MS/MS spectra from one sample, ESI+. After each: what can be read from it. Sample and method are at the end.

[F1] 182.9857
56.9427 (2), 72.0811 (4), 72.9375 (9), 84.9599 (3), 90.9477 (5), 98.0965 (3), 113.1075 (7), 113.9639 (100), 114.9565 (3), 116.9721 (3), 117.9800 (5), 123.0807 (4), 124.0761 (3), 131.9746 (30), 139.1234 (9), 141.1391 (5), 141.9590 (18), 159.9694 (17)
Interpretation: Reads as inorganic or metal-containing ion. (p = 0.80). RT 5.0 min.

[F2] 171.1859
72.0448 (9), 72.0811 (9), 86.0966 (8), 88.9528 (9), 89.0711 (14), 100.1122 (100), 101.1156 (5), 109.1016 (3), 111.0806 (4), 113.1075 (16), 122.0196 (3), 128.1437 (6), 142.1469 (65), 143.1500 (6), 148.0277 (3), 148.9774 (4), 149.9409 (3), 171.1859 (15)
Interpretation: Ion C10H23N2+, likely [M+H]+ of C10H22N2; structure open. (p = 0.88). RT 4.9 min.
Fragment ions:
  72.0811 C4H10N+ loss of C6H13N
  86.0966 C5H12N+ loss of C5H11N
  100.1122 C6H14N+ loss of C4H9N
  113.1075 C6H13N2+ loss of C4H10
  128.1437 C8H18N+ loss of C2H5N
  171.1859 precursor
Candidates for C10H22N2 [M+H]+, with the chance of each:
  N,N,N',N'-tetraethylethene-1,2-diamine, CCN(C=CN(CC)CC)CC 0.17
  not listed 0.83

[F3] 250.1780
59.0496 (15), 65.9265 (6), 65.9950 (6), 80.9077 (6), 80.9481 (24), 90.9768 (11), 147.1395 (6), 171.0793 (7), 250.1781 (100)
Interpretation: The ion is C13H25NNaO2+. Another ion of the same compound would help confirm this. RT 4.9 min.

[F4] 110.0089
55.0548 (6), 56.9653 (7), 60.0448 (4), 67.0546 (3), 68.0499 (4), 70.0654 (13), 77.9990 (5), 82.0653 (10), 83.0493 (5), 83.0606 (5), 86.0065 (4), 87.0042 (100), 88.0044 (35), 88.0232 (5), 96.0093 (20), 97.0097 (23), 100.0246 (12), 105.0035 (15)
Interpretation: Likely magnesium adduct ion: MgC3H4NO2+. (p = 0.94). RT 4.9 min.

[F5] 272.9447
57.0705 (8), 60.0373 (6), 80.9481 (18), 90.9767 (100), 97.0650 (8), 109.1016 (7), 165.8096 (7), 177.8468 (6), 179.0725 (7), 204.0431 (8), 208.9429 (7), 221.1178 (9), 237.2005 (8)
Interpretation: Reads as inorganic or metal-containing ion. (p = 0.80). RT 4.8 min.

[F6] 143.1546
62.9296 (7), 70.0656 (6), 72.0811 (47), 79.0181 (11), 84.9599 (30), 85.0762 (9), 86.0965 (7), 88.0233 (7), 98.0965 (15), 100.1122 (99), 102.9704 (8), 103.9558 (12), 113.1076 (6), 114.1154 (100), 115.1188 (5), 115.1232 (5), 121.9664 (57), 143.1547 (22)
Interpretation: Ion C8H19N2+, likely [M+H]+ of C8H18N2; structure open. (p = 0.80). RT 4.9 min.
Fragment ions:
  70.0656 C4H8N+ loss of C4H11N
  72.0811 C4H10N+ loss of C4H9N
  85.0762 C4H9N2+ loss of C4H10
  86.0965 C5H12N+ loss of C3H7N
  98.0965 C6H12N+ loss of C2H7N
  100.1122 C6H14N+ loss of C2H5N
  113.1076 C6H13N2+ loss of C2H6
  115.1232 C6H15N2+ loss of C2H4
  143.1547 precursor

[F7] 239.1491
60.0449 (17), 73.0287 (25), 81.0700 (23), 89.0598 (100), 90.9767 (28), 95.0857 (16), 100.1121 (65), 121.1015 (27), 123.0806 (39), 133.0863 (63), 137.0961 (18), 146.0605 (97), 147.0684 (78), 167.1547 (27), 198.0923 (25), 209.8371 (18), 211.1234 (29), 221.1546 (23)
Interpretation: Tentatively pentaethylene glycol, OCCOCCOCCOCCOCCO or a related isomer (C10H22O6, [M+H]+). RT 4.9 min.

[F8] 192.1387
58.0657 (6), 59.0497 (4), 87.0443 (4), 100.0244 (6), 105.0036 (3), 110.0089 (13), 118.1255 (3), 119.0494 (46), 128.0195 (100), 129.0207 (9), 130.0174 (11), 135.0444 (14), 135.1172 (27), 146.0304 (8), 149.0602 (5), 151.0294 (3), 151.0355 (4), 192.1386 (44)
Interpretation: Best ion formula, uncertain: C12H18NO+. Much of the strong signal is not assigned to this ion. RT 5.0 min.

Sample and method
Acquired on: Q Exactive
Run type: blank
Dataset: IBD Stool Samples Metabolomics
Tags: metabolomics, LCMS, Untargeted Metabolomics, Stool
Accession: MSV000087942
